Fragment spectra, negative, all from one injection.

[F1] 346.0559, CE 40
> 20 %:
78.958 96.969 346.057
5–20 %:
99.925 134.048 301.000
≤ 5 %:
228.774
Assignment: Formula: undetermined. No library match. Retention time: 2.1 min.

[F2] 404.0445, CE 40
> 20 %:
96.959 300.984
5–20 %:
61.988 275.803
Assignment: Likely inorganic or metal-containing ion. Retention time: 2.1 min.

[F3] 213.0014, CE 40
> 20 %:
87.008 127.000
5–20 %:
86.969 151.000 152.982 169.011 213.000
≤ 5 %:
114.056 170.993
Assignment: Losses from the precursor: C3H2O3 to 127.000. Likely Citric acid, O=C(O)CC(O)(CC(=O)O)C(=O)O (C6H8O7, [M+Na-2H]-). Another ion of the same compound would help confirm this. Retention time: 2.1 min.

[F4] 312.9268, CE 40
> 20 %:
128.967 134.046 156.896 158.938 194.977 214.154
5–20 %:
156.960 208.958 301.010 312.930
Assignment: Likely inorganic or metal-containing ion. The spectrum may be mixed. Retention time: 2.1 min.

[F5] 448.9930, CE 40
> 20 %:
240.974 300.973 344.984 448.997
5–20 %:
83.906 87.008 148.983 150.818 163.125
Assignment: Likely inorganic or metal-containing ion. Retention time: 2.1 min.

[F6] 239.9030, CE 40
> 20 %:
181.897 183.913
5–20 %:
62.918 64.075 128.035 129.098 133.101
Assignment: Likely inorganic or metal-containing ion. Retention time: 2.1 min.

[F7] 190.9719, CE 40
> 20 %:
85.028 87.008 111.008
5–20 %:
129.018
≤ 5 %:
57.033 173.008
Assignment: Formula: undetermined. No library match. The spectrum may be mixed. Retention time: 2.1 min.

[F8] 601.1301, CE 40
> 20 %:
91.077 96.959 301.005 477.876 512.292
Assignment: Likely inorganic or metal-containing ion. A better scan would help confirm this. Retention time: 2.1 min.

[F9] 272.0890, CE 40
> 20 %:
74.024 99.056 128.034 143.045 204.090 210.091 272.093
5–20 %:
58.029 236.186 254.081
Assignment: Losses from the precursor: C5H7NO3 to 143.045. The ion is C10H14N3O6-. Likely class: Carboxylic acids and derivatives. A better scan would help confirm this. Retention time: 2.1 min.

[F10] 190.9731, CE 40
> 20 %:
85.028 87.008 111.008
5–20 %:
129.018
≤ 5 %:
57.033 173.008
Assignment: Formula: undetermined. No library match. The spectrum may be mixed. Retention time: 2.1 min.

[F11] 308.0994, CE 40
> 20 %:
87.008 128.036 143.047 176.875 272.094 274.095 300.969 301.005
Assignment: Losses from the precursor: C6H12O6 to 128.036. Tentative composition C11H18NO9-. A better scan would help confirm this. Some main peaks are unassigned, so the spectrum may be mixed. The spectrum may be mixed. Retention time: 2.1 min.

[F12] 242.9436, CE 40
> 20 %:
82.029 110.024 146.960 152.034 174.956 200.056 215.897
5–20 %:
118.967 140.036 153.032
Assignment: Formula: undetermined. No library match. The spectrum may be mixed. Retention time: 2.1 min.

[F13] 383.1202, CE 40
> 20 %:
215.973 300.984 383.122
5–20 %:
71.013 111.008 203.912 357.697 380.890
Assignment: Tentative composition C14H23O12-. Another ion of the same compound would help confirm this. Some main peaks are unassigned, so the spectrum may be mixed. Retention time: 2.1 min.

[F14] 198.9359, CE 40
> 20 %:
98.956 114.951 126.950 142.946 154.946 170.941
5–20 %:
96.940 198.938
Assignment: Likely inorganic or metal-containing ion. Retention time: 2.1 min.

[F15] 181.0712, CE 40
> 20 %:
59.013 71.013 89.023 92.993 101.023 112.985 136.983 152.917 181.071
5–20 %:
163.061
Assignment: Assigned ions: 101.023 C4H5O3-, 89.023 C3H5O3-. The ion is C6H13O6-. Retention time: 2.1 min.

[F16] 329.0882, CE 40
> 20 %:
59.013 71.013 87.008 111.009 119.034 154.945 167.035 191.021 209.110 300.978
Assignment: Losses from the precursor: C6H10O5 to 167.035. Tentative composition C14H17O9-. A better scan would help confirm this. Retention time: 2.2 min.

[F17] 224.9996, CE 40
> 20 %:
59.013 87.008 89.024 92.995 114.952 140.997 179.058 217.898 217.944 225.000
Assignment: Formula: undetermined. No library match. The spectrum may be mixed. Retention time: 2.2 min.

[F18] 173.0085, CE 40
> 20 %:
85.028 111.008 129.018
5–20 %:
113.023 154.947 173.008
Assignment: Losses from the precursor: CO2 to 129.018. Fragments: 129.018 C5H5O4-, 111.008 C5H3O3-, 85.028 C4H5O2-. Likely Aconitic acid, O=C(O)C=C(CC(=O)O)C(=O)O (C6H6O6, [M-H]-). Retention time: 2.2 min.
Chance of each structure for C6H6O6 [M-H]-: Aconitic acid, O=C(O)C=C(CC(=O)O)C(=O)O (0.87) | not listed (0.13)

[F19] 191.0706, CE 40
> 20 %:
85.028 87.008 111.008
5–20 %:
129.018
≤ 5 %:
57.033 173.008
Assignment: Formula: undetermined. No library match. The spectrum may be mixed. Retention time: 2.2 min.

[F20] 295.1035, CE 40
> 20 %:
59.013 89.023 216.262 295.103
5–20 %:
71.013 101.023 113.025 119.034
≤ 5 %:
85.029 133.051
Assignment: Formula: undetermined. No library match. Retention time: 2.2 min.

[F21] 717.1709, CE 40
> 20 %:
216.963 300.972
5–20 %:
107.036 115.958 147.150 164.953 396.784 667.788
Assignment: Formula: undetermined. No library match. Retention time: 2.2 min.

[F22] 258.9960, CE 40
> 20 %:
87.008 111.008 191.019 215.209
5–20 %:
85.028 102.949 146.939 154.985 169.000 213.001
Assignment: Formula candidates: C7H7N4O3S2- (score 0.17, explains 60%). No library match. The spectrum may be mixed. Retention time: 2.2 min.

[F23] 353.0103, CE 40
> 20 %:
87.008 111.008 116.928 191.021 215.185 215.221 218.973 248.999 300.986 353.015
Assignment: Formula: undetermined. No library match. Retention time: 2.2 min.

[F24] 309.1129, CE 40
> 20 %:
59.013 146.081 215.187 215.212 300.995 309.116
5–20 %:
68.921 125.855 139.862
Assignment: Formula: undetermined. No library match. The spectrum may be mixed. Retention time: 2.2 min.

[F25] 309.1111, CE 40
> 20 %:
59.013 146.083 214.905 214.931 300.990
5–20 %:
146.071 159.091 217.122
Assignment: Formula: undetermined. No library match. The spectrum may be mixed. Retention time: 2.2 min.

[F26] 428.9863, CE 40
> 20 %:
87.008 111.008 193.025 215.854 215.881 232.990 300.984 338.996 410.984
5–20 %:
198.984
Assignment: Formula: undetermined. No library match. Retention time: 2.2 min.

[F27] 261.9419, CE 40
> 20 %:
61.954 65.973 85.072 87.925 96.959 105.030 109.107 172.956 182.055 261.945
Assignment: Likely inorganic or metal-containing ion. A better scan would help confirm this. Retention time: 2.2 min.

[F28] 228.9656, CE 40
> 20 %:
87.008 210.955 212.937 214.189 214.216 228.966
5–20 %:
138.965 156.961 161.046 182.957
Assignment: Likely inorganic or metal-containing ion. The spectrum may be mixed. Retention time: 2.2 min.

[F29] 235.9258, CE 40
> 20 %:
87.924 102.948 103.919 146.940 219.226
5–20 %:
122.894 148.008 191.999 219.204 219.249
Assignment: Likely inorganic or metal-containing ion. Retention time: 2.2 min.

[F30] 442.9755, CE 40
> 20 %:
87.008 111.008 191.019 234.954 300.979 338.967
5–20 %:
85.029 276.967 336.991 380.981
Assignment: Formula: undetermined. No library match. The spectrum may be mixed. Retention time: 2.2 min.

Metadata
Source: Triticum aestivum
Acquired on: Thermo Q Exactive HF-X Orbitrap
Method: negative polarity, C18
Strain: Zhengmai 7698
Extract: 80% methanol
Material: grain
Sample: chromatography: Reversed phase; Thermo Hypersil GOLD C18 (100 x 2.1mm, 1.9um); cultivar: ZM7698
Title: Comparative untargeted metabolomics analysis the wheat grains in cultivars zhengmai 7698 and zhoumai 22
